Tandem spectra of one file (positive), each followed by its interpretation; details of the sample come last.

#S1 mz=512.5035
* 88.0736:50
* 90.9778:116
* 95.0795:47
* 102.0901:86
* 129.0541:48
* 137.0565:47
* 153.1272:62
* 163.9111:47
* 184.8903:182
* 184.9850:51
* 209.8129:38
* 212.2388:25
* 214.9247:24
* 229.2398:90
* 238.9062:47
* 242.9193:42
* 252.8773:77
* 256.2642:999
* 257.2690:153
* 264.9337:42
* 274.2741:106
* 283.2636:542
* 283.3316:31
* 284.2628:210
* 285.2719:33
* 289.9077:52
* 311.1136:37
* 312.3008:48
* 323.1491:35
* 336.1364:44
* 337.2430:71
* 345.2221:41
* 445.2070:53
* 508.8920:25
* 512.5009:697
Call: Ranked ion formulas (unconfirmed): C32H66NO3+, score 0.60. Under C32H66NO3+: assigned ions: 283.2636 C18H35O2+, 274.2741 C16H36NO2+, 256.2642 C16H34NO+, 153.1272 C10H17O+, 129.0541 C6H9O3+. RT 6.7 min.

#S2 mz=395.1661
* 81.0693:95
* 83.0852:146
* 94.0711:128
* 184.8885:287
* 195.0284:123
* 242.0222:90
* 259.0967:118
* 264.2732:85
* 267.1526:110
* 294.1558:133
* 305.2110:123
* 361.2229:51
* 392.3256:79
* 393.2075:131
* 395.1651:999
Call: Fragments with one fitting formula: 83.0852 C6H11+, 81.0693 C6H9+. RT 6.8 min.

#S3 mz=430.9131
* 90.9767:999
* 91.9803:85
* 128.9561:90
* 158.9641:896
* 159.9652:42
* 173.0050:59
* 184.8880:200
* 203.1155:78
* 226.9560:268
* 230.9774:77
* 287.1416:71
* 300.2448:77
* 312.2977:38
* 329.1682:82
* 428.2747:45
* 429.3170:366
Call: Likely salt cluster ion: C6H6O12Na7+. RT 6.8 min.

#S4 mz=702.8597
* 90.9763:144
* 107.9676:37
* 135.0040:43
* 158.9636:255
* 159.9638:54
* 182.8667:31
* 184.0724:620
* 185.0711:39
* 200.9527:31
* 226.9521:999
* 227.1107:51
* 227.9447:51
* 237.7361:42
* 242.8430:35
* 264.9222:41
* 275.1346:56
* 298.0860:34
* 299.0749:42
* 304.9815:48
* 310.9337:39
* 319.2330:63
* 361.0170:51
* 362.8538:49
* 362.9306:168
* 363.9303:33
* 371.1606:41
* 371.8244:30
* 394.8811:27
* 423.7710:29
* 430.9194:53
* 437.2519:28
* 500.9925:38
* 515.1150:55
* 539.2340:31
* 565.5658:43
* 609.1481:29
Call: Likely salt cluster ion: C7H14O21P2Na9+. A better scan would help confirm this. RT 6.8 min.

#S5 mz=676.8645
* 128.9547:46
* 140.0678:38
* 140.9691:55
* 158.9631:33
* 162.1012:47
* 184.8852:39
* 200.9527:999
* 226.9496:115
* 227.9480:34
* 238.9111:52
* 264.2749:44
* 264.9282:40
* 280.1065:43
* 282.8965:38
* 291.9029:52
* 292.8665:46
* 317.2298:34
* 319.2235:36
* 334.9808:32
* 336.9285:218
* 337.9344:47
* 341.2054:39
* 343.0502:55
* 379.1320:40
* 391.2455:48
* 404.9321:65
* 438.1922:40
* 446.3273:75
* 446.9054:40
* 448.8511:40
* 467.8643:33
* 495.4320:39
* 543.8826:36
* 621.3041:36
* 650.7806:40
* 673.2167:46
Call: Reads as inorganic or metal-containing ion. A better scan would help confirm this. RT 6.8 min.

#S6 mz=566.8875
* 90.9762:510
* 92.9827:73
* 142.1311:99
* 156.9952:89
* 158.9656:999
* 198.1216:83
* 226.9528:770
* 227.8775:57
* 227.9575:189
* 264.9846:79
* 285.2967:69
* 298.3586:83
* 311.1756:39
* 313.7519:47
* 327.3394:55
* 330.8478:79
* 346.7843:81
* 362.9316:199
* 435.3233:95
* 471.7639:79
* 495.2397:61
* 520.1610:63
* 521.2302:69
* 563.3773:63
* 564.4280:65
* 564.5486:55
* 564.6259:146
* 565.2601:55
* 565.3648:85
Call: Reads as inorganic or metal-containing ion. RT 6.8 min.

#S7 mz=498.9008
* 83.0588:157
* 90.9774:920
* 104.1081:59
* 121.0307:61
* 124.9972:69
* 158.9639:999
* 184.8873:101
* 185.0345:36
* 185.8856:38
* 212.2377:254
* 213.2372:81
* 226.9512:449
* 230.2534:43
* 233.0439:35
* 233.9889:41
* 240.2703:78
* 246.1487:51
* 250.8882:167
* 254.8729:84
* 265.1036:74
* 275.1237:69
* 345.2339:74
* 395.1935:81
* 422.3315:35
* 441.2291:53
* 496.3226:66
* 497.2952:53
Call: Reads as inorganic or metal-containing ion. RT 6.8 min.

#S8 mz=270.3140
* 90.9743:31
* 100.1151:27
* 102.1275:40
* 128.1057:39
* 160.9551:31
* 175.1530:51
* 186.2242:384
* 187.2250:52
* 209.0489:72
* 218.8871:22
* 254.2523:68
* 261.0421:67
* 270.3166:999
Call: The ion is C18H40N+. A better scan would help confirm this. RT 6.8 min.

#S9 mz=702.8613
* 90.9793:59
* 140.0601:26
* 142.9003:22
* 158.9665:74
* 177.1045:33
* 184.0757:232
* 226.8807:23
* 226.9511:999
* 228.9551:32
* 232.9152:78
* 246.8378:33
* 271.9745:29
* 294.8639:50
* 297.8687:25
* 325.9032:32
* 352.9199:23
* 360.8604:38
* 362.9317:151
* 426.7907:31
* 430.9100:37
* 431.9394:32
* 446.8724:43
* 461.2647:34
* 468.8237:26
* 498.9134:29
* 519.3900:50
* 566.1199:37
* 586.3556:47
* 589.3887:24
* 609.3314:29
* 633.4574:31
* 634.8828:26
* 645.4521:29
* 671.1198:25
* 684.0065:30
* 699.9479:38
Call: Likely salt cluster ion: C7H14O21P2Na9+. A better scan would help confirm this. RT 6.9 min.

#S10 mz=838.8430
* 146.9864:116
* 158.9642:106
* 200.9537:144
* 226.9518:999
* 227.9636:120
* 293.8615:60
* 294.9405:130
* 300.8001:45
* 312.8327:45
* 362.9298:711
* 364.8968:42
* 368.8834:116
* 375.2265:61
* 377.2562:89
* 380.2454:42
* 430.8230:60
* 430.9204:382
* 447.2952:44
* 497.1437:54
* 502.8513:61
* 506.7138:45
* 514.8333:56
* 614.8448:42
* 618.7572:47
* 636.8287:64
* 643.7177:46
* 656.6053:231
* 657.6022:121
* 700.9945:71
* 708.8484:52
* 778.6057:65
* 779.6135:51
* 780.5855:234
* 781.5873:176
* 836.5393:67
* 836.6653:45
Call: Likely salt cluster ion: C12H12O24Na13+. A better scan would help confirm this. RT 6.9 min.

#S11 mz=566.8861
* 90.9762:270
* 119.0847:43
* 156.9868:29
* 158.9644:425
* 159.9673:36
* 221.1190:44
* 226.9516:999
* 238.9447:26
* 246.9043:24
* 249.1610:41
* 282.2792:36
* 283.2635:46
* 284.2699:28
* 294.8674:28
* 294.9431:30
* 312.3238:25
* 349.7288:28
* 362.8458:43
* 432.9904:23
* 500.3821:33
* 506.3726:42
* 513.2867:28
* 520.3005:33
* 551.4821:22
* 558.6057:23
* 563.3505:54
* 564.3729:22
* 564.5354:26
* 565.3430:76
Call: Reads as inorganic or metal-containing ion. RT 6.9 min.

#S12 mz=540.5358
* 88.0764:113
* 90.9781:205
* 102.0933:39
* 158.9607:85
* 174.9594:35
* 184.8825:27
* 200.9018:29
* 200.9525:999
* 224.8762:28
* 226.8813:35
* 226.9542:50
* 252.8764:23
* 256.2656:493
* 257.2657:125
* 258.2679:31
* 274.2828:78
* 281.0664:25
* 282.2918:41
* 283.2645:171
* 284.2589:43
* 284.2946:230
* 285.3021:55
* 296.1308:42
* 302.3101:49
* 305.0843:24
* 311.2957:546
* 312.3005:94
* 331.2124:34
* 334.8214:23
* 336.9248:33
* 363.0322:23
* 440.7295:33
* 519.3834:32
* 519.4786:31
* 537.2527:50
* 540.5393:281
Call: Best ion formula, uncertain: C34H70NO3+. A better scan would help confirm this. RT 6.9 min.
Fragment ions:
- 88.0764: C4H10NO+
- 256.2656: C16H34NO+
- 283.2645: C18H35O2+
- 284.2589: C17H34NO2+
- 284.2946: C18H38NO+
- 311.2957: C20H39O2+
- 540.5393: C34H70NO3+ precursor

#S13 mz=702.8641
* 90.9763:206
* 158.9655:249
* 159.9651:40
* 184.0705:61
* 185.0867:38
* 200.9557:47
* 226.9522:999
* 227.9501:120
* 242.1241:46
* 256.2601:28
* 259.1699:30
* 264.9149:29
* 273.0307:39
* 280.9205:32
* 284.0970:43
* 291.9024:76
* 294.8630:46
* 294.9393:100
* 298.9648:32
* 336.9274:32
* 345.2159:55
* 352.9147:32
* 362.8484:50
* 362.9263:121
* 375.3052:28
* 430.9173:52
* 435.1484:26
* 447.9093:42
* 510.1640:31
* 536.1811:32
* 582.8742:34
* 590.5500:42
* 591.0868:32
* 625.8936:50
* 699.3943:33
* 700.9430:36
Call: Likely salt cluster ion: C7H14O21P2Na9+. RT 6.9 min.

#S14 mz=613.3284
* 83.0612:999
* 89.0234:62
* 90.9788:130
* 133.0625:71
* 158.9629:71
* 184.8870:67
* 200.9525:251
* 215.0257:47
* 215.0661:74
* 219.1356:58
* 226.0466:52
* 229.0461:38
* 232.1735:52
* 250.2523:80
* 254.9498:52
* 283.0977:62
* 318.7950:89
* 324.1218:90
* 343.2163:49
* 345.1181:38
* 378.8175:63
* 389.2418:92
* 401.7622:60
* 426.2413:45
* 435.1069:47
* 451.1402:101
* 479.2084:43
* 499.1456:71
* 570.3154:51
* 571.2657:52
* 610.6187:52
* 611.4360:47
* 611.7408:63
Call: Best ion formula, uncertain: C34H37N12+. A better scan would help confirm this. RT 6.9 min.
Fragment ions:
- 83.0612: C4H7N2+
- 219.1356: C10H15N6+
- 283.0977: C18H11N4+
- 343.2163: C24H27N2+
- 426.2413: C25H28N7+

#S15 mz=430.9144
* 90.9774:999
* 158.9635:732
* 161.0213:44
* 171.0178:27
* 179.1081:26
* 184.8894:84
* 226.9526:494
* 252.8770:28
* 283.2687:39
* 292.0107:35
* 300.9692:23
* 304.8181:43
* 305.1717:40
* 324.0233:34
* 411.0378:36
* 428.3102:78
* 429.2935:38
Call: Likely salt cluster ion: C6H6O12Na7+. RT 7.0 min.

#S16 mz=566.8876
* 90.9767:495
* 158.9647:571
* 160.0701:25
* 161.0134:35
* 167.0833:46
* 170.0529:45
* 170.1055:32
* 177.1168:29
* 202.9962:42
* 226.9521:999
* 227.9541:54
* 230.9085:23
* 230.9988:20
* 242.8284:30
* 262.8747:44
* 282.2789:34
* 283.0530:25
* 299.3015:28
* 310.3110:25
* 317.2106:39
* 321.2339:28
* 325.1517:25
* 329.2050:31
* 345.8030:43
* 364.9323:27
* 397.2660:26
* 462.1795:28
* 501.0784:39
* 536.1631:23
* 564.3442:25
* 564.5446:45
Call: Reads as inorganic or metal-containing ion. RT 7.0 min.

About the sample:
Organism: Fusobacterium nucleatum
MS platform: maXis
Sample metadata: method: polar C18 reverse phase, positive ESI, maXis Q-ToF; medium: fecal culture medium with bile salts; time: 72 h anaerobic incubation; extract: methanol; strain: Fusobacterium nucleatum CTI_06; material: bacterial culture
Title: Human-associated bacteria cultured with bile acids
